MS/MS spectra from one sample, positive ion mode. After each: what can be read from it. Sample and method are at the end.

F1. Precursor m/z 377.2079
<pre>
234.1461; 100
160.1122; 68 <C11H14N+>
117.0712; 64 <C9H9+>
102.0598; 44
91.0608; 26
330.8340; 25
161.1198; 24
92.0556; 23
134.1043; 22
130.0866; 22 <C6H12NO2+>
107.9624; 20
116.0712; 20 <C5H10NO2+>
118.0718; 19
183.9756; 18
208.0395; 18
324.9451; 18
50.9279; 16
235.1567; 16
176.0583; 15
267.0751; 15
333.2494; 13
357.9619; 13
303.1729; 13 <C17H23N2O3+>
304.1671; 13
331.2214; 13
302.2090; 13 <C19H28NO2+>
206.1206; 10
236.1442; 10 <C17H18N+>
</pre>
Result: Tentatively Enalapril, CCOC(=O)C(CCc1ccccc1)NC(C)C(=O)N1CCCC1C(=O)O or a related isomer (C20H28N2O5, [M+H]+). (p = 0.57). Eluted at 3.1 min.
Chance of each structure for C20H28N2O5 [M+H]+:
- Enalapril, CCOC(=O)C(CCc1ccccc1)NC(C)C(=O)N1CCCC1C(=O)O: 0.57
- CCOC(=O)C(CCc1ccccc1)NC(C)C(=O)N1CCCC1OC=O: 0.07
- CCOC(=O)C(NC(C)C(=O)N1CCCC1C(=O)O)C(C)c1ccccc1: 0.04
- other: 0.32

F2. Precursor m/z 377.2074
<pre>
234.1501; 100 <C14H20NO2+>
134.1014; 51
161.1149; 50 <C8H17O3+>
235.1557; 49
130.0925; 48
117.0699; 39 <C9H9+>
160.1128; 36 <C11H14N+>
117.0856; 26
91.0521; 24 <C7H7+>
304.1636; 23
234.2153; 22
236.1505; 21 <C10H22NO5+>
304.1689; 21
106.9474; 21
149.9689; 18
263.8779; 17
162.1320; 16
202.1086; 15 <C9H16NO4+>
225.1784; 15
333.2133; 15 <C19H29N2O3+>
92.0939; 14
183.1021; 14 <C10H15O3+>
257.1639; 14 <C16H21N2O+>
355.1886; 14
131.0877; 14
200.0652; 14
167.0473; 13 <C12H7O+>
184.0946; 13 <C9H14NO3+>
</pre>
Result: Tentatively Enalapril, CCOC(=O)C(CCc1ccccc1)NC(C)C(=O)N1CCCC1C(=O)O or a related isomer (C20H28N2O5, [M+H]+). (p = 0.61). Eluted at 3.1 min.
Chance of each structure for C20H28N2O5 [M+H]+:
- Enalapril, CCOC(=O)C(CCc1ccccc1)NC(C)C(=O)N1CCCC1C(=O)O: 0.61
- CCOC(=O)C(NC(C)C(=O)N1CCCC1C(=O)O)C(C)c1ccccc1: 0.08
- other: 0.31

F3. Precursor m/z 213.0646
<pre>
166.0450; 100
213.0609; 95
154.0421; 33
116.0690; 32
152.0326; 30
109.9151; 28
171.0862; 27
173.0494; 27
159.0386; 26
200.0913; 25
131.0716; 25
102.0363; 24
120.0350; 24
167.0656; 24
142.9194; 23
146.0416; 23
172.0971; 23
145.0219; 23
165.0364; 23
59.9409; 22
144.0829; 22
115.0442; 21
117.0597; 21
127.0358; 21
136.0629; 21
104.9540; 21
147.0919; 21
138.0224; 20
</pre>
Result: [M+H]+ of C10H7F3N2; best candidate, uncertain: 1-[2-(trifluoromethyl)phenyl]imidazole, FC(F)(F)c1ccccc1-n1ccnc1. Some main peaks are unassigned, so the spectrum may be mixed. Eluted at 3.3 min.

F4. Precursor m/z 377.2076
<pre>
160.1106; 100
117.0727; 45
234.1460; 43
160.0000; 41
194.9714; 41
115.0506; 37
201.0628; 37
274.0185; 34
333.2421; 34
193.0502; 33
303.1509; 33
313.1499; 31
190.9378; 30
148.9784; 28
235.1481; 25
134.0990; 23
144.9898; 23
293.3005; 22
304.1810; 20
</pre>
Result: Enalapril, CCOC(=O)C(CCc1ccccc1)NC(C)C(=O)N1CCCC1C(=O)O or a close isomer (C20H28N2O5, [M+H]+). Some main peaks are unassigned, so the spectrum may be mixed. Eluted at 2.9 min.

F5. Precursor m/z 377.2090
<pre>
234.1483; 100 <C14H20NO2+>
160.1117; 71 <C11H14N+>
117.0687; 52 <C9H9+>
130.0876; 42 <C6H12NO2+>
89.8727; 19
102.0967; 18
116.1077; 16 <C6H14NO+>
86.9886; 15
118.0723; 15
91.0531; 15 <C7H7+>
123.1206; 15
199.0390; 14 <C12H7O3+>
135.1015; 14 <C6H15O3+>
206.1122; 14
375.1660; 14
52.0807; 14
134.0945; 14 <C9H12N+>
175.2223; 14
303.1892; 14
115.0571; 14
166.0814; 14
205.8151; 14
107.0833; 13 <C8H11+>
303.1563; 13 <C18H23O4+>
92.8633; 13
83.1194; 12
297.2372; 12
55.0698; 12
</pre>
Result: Tentatively Enalapril, CCOC(=O)C(CCc1ccccc1)NC(C)C(=O)N1CCCC1C(=O)O or a related isomer (C20H28N2O5, [M+H]+). Class: Carboxylic acids and derivatives. (p = 0.57). Eluted at 3.2 min.
Chance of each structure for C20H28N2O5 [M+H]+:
- Enalapril, CCOC(=O)C(CCc1ccccc1)NC(C)C(=O)N1CCCC1C(=O)O: 0.57
- other: 0.43

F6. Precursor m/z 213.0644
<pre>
166.0460; 100 <C9H6F2N+>
213.0606; 47 <C10H8F3N2+ precursor>
193.0578; 31 <C10H7F2N2+>
127.0342; 17 <C7H5F2+>
99.0211; 15
117.0577; 14
146.0417; 12
174.0543; 12
138.9618; 11
126.0311; 9
154.0422; 9
109.0426; 9 <C7H6F+>
167.0501; 9
139.0345; 8 <C8H5F2+>
150.0347; 8
184.9732; 8
152.0378; 7
153.0360; 7
79.9831; 7
144.0304; 7
154.0076; 7
164.0465; 7
145.0252; 7 <C7H4F3+ (*c1ccccc1C(F)(F)F)>
194.0527; 7
128.0474; 7 <C9H6N+>
159.0424; 7 <C8H6F3+>
170.0472; 6
168.9252; 6
</pre>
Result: [M+H]+ of C10H7F3N2, probably 1-[2-(trifluoromethyl)phenyl]imidazole, FC(F)(F)c1ccccc1-n1ccnc1. (p = 0.83). Eluted at 2.8 min.
Chance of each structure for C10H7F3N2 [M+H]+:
- 1-[2-(trifluoromethyl)phenyl]imidazole, FC(F)(F)c1ccccc1-n1ccnc1: 0.83
- other: 0.17

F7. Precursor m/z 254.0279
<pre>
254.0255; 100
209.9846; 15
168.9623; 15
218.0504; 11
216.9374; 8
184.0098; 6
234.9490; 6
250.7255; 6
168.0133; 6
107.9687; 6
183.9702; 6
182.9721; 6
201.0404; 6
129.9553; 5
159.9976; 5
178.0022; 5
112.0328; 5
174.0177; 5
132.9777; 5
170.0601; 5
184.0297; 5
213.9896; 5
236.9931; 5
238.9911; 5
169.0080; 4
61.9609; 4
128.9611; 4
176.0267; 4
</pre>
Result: Best ion formula, uncertain: C9H9ClN5S+. Eluted at 2.8 min.

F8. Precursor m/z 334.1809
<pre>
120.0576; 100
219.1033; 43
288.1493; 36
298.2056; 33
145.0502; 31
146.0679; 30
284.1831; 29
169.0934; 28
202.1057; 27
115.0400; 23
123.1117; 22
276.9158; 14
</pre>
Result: [M+Na]+ of C20H25NO2; probably Adiphenine, CCN(CC)CCOC(=O)C(c1ccccc1)c1ccccc1 or a near isomer. This ion alone may not settle the call. (p = 0.70). Eluted at 3.3 min.

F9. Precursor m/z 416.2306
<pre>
216.1216; 100 <C10H18NO4+>
159.0635; 96 <C7H11O4+>
99.0449; 43 <C5H7O2+>
123.1171; 37 <C9H15+>
115.0380; 24 <C5H7O3+>
202.1102; 20
102.0885; 15
139.0603; 15 <C4H11O5+>
145.0469; 15
155.0269; 14
164.9266; 14
112.9553; 14
66.0155; 14
397.8545; 14
68.9635; 13
295.1784; 13
87.9360; 12
176.0961; 12
184.0918; 12
118.9776; 12
295.2057; 12
102.9310; 12
121.0950; 12
110.0905; 12
140.1515; 12
299.2065; 12
157.1006; 11 <C12H13+>
242.1284; 11
</pre>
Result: C20H34NO8+; most likely C20H33NO8 as [M+H]+. No structure assigned. A better scan would help confirm this. (p = 0.89). Eluted at 3.2 min.
Chance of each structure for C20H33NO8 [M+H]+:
- COC(=O)CCC(=O)OCCN1C(C)(C)CC(OC(=O)CCC(=O)O)CC1(C)C (in silico): 0.14
- other: 0.86

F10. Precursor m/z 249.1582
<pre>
136.0719; 100 <C6H11NNaO+>
137.0787; 25
135.0596; 14
151.0089; 11
107.1224; 10
115.9619; 10
152.0355; 10
116.0712; 9 <C5H10NO2+>
136.0491; 6
137.0538; 4
137.8565; 3
</pre>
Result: Ion formula C12H22N2NaO2+; adduct and structure open. A better scan would help confirm this. (p = 0.95). Eluted at 2.7 min.

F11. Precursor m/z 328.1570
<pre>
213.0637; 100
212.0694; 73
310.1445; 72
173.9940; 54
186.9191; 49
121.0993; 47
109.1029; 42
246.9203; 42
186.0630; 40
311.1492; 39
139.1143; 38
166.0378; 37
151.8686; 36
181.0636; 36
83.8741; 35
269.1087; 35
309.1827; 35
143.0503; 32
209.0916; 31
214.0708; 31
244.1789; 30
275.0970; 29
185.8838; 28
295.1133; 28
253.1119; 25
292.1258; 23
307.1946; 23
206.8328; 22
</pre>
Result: Best ion formula, uncertain: C19H22NO4+. Some main peaks are unassigned, so the spectrum may be mixed. Eluted at 2.9 min.

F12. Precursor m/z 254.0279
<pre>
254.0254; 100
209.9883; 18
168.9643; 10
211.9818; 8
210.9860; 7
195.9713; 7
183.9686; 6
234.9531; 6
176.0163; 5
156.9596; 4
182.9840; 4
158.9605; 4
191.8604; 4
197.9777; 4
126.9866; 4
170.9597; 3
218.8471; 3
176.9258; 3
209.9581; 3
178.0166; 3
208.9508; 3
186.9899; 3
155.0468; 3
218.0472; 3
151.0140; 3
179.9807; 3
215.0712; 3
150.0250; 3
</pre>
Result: [M+H]+ of C9H8ClN5S; best candidate, uncertain: tizanidine, Clc1ccc2nsnc2c1NC1=NCCN1. Eluted at 2.7 min.

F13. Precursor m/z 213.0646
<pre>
166.0455; 100 <C9H6F2N+>
213.0614; 66 <C10H8F3N2+ precursor>
193.0571; 58 <C10H7F2N2+>
173.0507; 33
145.0260; 32 <C7H4F3+ (*c1ccccc1C(F)(F)F)>
146.0362; 24
174.0556; 17
152.0291; 17 <C8H4F2N+>
117.0566; 15
91.0141; 13
139.0303; 12
153.0396; 12
172.0363; 12 <C8H5F3N+>
56.0743; 11
101.9700; 11
186.0549; 11
103.0360; 11 <C5H5F2+>
69.0875; 11
139.0580; 10
164.0471; 10
80.0579; 10
119.0340; 10
138.9594; 10
194.0679; 10
140.0384; 10
109.9882; 10
137.0422; 10
166.0701; 10
</pre>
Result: [M+H]+ of C10H7F3N2, probably 1-[2-(trifluoromethyl)phenyl]imidazole, FC(F)(F)c1ccccc1-n1ccnc1. (p = 0.83). Eluted at 2.8 min.
Chance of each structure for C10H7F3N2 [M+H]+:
- 1-[2-(trifluoromethyl)phenyl]imidazole, FC(F)(F)c1ccccc1-n1ccnc1: 0.83
- other: 0.17

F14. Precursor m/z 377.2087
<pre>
117.0684; 100 <C9H9+>
160.1135; 75 <C11H14N+>
234.1501; 43 <C14H20NO2+>
134.0960; 40 <C9H12N+>
161.1110; 29
115.0533; 27 <C9H7+>
130.0855; 27 <C6H12NO2+>
139.9418; 17
303.1696; 17 <C17H23N2O3+>
137.0165; 15
91.0564; 14
102.0561; 13 <C4H8NO2+>
185.0517; 13
221.9880; 13
232.1242; 13
90.9685; 13
116.0693; 13 <C5H10NO2+>
118.0783; 13
146.1352; 13
331.2230; 13
129.0266; 12
134.0791; 12 <C5H12NO3+>
88.0088; 12
145.0449; 12
131.0921; 11
235.1544; 11
128.0495; 11 <C9H6N+>
50.9436; 10
</pre>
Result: Tentatively Enalapril, CCOC(=O)C(CCc1ccccc1)NC(C)C(=O)N1CCCC1C(=O)O or a related isomer (C20H28N2O5, [M+H]+). (p = 0.61). Eluted at 3.2 min.
Chance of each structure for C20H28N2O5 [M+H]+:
- Enalapril, CCOC(=O)C(CCc1ccccc1)NC(C)C(=O)N1CCCC1C(=O)O: 0.61
- CCOC(=O)C(CCc1ccccc1)NC(C)C(=O)N1CCCC1OC=O: 0.08
- other: 0.31

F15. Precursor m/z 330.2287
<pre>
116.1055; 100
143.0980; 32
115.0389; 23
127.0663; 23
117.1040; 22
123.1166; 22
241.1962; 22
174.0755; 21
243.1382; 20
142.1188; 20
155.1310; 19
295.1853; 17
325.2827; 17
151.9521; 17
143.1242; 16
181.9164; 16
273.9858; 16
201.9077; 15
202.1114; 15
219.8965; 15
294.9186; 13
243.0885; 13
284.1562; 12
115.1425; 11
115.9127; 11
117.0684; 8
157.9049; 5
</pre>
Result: Ion formula C17H32NO5+; adduct and structure open. A better scan would help confirm this. Some main peaks are unassigned, so the spectrum may be mixed. Eluted at 3.1 min.

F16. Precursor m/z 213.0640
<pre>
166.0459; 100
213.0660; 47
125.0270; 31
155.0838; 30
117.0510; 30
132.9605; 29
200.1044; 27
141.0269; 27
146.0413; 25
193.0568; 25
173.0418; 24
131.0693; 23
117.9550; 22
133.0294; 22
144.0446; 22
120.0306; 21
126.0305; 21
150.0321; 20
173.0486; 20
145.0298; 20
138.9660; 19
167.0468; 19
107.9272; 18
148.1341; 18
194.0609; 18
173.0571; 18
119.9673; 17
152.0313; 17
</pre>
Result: [M+H]+ of C10H7F3N2, probably 1-[2-(trifluoromethyl)phenyl]imidazole, FC(F)(F)c1ccccc1-n1ccnc1. Some main peaks are unassigned, so the spectrum may be mixed. Eluted at 3.3 min.

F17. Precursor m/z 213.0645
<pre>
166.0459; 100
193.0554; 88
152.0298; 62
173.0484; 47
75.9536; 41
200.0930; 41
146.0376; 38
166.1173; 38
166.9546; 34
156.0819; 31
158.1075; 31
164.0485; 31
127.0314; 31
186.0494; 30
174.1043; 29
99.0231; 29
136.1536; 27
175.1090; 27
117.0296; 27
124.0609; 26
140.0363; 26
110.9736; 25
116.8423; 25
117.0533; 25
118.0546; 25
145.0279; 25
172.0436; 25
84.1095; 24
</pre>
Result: [M+H]+ of C10H7F3N2; best candidate, uncertain: 1-[2-(trifluoromethyl)phenyl]imidazole, FC(F)(F)c1ccccc1-n1ccnc1. Some main peaks are unassigned, so the spectrum may be mixed. Eluted at 3.3 min.

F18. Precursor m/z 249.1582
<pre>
136.0716; 100 <C6H11NNaO+>
118.9593; 14
137.9851; 12
120.9110; 11
136.0235; 10
132.9606; 8
206.9187; 8
230.9220; 8
137.0794; 7
189.0340; 3
</pre>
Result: Ion formula C12H22N2NaO2+; adduct and structure open. A better scan would help confirm this. (p = 0.96). Eluted at 2.6 min.

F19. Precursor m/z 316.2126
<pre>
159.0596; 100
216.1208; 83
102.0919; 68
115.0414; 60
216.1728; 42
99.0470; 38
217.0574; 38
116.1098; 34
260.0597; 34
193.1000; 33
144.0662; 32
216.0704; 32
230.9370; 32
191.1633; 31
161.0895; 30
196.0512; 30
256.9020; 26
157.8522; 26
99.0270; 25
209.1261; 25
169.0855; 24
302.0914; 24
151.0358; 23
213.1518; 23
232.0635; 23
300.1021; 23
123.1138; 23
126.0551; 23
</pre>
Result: Best ion formula, uncertain: C16H30NO5+. Some main peaks are unassigned, so the spectrum may be mixed. Eluted at 2.9 min.

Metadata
Instrument: maXis
Sample: extract: methanol; dose: 10 µM; run type: standard
Data set: NIH Pharmacologically Active Library
MassIVE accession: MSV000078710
